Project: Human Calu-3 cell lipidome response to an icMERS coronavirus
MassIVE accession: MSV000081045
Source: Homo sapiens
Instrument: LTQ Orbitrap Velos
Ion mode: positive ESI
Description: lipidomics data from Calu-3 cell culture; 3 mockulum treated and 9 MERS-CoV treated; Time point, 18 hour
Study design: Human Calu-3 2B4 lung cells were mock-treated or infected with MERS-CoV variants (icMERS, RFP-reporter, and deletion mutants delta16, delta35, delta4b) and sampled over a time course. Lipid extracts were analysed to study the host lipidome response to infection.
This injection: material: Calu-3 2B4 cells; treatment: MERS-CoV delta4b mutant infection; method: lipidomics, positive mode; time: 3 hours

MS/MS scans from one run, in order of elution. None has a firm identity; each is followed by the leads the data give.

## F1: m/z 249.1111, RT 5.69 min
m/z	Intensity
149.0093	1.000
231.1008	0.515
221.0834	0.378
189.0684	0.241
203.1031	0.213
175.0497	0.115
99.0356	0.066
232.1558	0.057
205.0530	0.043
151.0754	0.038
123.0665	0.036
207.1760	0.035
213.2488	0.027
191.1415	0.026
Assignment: Neutral losses: H2O to 231.1008. Tentative composition C14H17O4+. Some main peaks are unassigned, so the spectrum may be mixed.

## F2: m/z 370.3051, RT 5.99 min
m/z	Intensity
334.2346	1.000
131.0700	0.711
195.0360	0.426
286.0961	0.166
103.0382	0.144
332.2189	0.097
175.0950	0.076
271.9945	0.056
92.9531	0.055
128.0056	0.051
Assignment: Fragments with one fitting formula: 131.0700 C6H11O3+, 103.0382 C4H7O3+. No confident formula. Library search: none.

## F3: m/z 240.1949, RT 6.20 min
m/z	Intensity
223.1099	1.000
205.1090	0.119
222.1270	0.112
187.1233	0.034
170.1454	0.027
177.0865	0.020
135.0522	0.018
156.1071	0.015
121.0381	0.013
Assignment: Tentative composition C14H26NO2+. Some main peaks are unassigned, so the spectrum may be mixed.

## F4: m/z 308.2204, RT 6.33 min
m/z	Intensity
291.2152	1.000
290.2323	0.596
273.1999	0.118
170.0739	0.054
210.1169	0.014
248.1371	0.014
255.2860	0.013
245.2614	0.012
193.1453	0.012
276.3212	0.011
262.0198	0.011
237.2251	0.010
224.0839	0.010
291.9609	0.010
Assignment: Composition C18H30NO3+; not identified further. This scan alone may not settle the call. Some main peaks are unassigned, so the spectrum may be mixed.

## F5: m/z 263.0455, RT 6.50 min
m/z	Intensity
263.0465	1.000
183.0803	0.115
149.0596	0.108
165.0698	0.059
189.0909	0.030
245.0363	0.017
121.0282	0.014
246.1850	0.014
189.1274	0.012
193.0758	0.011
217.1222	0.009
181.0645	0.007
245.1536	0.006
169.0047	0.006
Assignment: Neutral losses: H2O to 245.0363, HPO3 to 183.0803, H3PO4 to 165.0698. Formula candidates: C13H12O4P+ (score 0.77, explains 63%); C14H12ClO3+ (score 0.21, explains 63%). The first would be C13H11O4P as [M+H]+. Under C13H12O4P+: fragment formulas: 245.0363 C13H10O3P+, 183.0803 C13H11O+, 181.0645 C13H9O+, 165.0698 C13H9+. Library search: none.

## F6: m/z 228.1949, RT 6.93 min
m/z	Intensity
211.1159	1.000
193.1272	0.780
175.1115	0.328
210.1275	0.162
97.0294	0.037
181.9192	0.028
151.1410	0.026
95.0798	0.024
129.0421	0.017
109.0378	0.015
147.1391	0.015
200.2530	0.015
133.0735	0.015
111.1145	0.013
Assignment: Tentative composition C13H26NO2+. This scan alone may not settle the call. Some main peaks are unassigned, so the spectrum may be mixed.

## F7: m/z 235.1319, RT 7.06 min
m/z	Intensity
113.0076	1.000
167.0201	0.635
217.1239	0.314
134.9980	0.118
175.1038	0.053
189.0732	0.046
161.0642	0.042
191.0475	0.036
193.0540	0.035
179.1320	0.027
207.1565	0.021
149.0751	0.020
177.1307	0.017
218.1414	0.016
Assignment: Composition C14H19O3+; not identified further. This scan alone may not settle the call. Some main peaks are unassigned, so the spectrum may be mixed.

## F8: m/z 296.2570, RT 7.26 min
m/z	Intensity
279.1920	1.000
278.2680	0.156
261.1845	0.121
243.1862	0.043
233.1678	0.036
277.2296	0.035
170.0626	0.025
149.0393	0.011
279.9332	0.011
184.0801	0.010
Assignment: Composition C18H34NO2+; not identified further. This scan alone may not settle the call. Some main peaks are unassigned, so the spectrum may be mixed.

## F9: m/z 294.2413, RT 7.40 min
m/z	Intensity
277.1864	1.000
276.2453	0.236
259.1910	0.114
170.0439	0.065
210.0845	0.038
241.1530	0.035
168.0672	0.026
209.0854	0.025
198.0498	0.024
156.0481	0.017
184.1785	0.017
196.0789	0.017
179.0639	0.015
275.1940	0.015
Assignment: Composition C18H32NO2+; not identified further. This scan alone may not settle the call. Some main peaks are unassigned, so the spectrum may be mixed.

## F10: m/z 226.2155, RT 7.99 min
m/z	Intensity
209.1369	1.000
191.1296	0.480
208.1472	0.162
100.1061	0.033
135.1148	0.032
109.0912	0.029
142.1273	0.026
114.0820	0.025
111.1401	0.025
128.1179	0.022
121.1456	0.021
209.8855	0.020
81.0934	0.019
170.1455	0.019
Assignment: Composition C14H28NO+; not identified further. This scan alone may not settle the call. Some main peaks are unassigned, so the spectrum may be mixed.

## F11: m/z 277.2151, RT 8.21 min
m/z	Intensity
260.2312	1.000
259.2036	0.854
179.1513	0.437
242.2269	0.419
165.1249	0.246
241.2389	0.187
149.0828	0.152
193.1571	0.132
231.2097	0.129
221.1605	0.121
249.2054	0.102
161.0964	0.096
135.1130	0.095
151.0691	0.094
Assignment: Neutral losses: CH2O2 to 231.2097. Peaks explained: 231.2097 C17H27+, 161.0964 C11H13O+. Tentative composition C18H29O2+. Some main peaks are unassigned, so the spectrum may be mixed.

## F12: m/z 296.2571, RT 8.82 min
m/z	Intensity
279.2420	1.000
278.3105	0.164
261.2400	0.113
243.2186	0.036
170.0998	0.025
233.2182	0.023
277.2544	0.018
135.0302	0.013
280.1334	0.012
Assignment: Composition C18H34NO2+; not identified further. This scan alone may not settle the call. Some main peaks are unassigned, so the spectrum may be mixed.

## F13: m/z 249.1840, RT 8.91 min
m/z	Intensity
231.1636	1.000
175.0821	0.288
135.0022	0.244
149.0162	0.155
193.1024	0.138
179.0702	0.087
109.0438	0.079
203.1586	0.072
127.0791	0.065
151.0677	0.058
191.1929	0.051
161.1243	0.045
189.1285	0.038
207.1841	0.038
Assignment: Composition C16H25O2+; not identified further. This scan alone may not settle the call. Some main peaks are unassigned, so the spectrum may be mixed.

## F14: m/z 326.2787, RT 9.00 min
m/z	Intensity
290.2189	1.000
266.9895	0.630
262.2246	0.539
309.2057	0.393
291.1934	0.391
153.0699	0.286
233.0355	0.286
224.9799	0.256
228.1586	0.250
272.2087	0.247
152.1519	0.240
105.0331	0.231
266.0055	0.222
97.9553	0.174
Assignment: No confident formula. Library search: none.

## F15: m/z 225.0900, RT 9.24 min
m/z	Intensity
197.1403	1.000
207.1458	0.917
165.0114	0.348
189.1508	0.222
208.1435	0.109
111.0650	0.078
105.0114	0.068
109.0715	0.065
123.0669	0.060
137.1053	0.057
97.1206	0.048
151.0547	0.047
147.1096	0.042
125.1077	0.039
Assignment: Composition C15H13O2+; not identified further. This scan alone may not settle the call. Some main peaks are unassigned, so the spectrum may be mixed.

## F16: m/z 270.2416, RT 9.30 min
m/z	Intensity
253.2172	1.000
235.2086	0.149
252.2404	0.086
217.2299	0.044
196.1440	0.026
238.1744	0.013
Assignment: Neutral losses: NH3 to 253.2172. Composition C16H32NO2+; not identified further. This scan alone may not settle the call. Estimated probability 0.91.
Structure candidates for C16H28O2 [M+NH4]+, most likely first: 0.09 O=C1CCCCC=CCCCCCCCCCO1; 0.03 Ambrettolide, O=C1CCCCCC=CCCCCCCCCO1; 0.88 something else

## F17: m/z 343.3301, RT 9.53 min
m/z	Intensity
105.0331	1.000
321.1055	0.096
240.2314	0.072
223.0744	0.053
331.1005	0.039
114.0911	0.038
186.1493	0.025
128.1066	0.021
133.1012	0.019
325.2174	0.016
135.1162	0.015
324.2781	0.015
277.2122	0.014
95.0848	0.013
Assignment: Tentative composition C20H43N2O2+.

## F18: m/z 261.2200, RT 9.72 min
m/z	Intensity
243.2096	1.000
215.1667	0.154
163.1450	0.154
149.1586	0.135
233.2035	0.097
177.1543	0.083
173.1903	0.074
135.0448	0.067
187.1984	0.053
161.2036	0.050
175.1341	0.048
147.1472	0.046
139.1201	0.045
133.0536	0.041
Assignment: Neutral losses: H2O to 243.2096. Fragments: 243.2096 C18H27+, 173.1903 C11H25O+. C18H29O+; most likely C18H28O as [M+H]+. No structure assigned. Estimated probability 0.76.

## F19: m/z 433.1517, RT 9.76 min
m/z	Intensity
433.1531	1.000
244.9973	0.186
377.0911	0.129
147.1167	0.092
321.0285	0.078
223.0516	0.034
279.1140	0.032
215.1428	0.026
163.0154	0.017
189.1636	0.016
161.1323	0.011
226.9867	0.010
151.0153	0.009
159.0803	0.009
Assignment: Neutral losses: C4H8 to 377.0911. Fragments with one fitting formula: 161.1323 C12H17+, 147.1167 C11H15+. Formula candidates: C19H31O7P2+ (score 0.42, explains 97%); C24H27NaO4P+ (score 0.10, explains 100%). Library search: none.

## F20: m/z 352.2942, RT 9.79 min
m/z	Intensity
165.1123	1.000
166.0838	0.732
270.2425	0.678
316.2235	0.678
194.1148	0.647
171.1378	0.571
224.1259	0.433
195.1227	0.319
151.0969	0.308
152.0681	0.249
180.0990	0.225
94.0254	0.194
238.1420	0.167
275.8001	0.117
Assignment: Tentative composition C20H38N3O2+. This scan alone may not settle the call. Some main peaks are unassigned, so the spectrum may be mixed.

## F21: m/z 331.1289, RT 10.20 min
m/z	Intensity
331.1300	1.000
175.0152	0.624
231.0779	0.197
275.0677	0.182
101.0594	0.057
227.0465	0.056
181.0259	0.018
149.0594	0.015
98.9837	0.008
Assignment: Neutral losses: C4H8 to 275.0677. Main product ions: 275.0677 C11H16O6P+, 231.0779 C10H16O4P+, 175.0152 C6H8O4P+, 101.0594 C5H9O2+. Tentative composition C15H24O6P+. Estimated probability 0.50.
Structure candidates for C15H23O6P [M+H]+, most likely first: 0.15 CCCCOP(=O)(OCC1(CO)COC1)Oc1ccccc1 (in silico); 0.85 something else

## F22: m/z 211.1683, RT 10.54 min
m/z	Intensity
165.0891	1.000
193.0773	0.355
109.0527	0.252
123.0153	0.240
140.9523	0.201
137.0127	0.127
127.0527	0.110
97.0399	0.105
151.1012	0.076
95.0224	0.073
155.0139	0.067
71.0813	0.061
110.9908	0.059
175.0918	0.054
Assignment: Tentative composition C13H23O2+. This scan alone may not settle the call. Some main peaks are unassigned, so the spectrum may be mixed.

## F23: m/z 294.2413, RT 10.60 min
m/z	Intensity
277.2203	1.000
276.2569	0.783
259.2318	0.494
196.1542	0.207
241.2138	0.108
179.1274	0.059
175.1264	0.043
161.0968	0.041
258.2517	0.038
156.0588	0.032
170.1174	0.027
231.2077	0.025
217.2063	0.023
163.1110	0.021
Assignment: Tentative composition C18H32NO2+. Some main peaks are unassigned, so the spectrum may be mixed.

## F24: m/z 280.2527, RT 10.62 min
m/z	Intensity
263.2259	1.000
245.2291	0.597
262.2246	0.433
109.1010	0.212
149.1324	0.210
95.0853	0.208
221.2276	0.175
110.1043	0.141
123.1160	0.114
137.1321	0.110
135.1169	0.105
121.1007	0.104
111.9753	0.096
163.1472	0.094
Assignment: No confident formula. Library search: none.

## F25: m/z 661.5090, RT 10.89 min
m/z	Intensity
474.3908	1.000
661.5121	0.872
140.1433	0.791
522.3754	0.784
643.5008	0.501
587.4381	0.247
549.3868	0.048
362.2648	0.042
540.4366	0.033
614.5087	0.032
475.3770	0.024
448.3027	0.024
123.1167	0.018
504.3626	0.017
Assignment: Neutral losses: H2O to 643.5008. Fragments with one fitting formula: 140.1433 C9H18N+. Formula candidates: C37H70N2NaO6+ (score 0.11, explains 96%). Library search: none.

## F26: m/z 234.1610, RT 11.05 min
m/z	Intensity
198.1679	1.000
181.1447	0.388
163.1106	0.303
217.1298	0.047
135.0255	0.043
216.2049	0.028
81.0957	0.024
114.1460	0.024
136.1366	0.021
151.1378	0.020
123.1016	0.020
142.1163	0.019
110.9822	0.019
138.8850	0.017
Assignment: Tentative composition C12H25ClNO+. This scan alone may not settle the call. Some main peaks are unassigned, so the spectrum may be mixed.

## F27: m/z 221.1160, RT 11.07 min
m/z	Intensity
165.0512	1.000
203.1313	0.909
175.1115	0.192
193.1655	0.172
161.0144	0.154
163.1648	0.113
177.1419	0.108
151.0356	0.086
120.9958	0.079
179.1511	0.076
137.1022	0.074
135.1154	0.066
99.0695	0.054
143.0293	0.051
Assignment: Neutral losses: CH2O2 to 175.1115. Tentative composition C13H17O3+. Some main peaks are unassigned, so the spectrum may be mixed.

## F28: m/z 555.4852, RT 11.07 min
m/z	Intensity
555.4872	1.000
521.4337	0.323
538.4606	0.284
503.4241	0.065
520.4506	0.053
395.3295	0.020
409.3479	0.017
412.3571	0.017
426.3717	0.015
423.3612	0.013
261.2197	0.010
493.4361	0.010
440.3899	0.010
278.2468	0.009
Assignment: Neutral losses: NH3 to 538.4606, H2O + NH3 to 520.4506. Formula candidates: C36H63N2O2+ (score 0.88, explains 60%). The first would be C36H62N2O2 as [M+H]+. Under C36H63N2O2+: assigned ions: 538.4606 C36H60NO2+, 520.4506 C36H58NO+. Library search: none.

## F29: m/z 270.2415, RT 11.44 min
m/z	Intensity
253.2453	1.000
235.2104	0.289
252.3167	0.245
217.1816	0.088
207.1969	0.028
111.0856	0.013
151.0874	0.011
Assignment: Composition C16H32NO2+; not identified further. This scan alone may not settle the call. Some main peaks are unassigned, so the spectrum may be mixed.
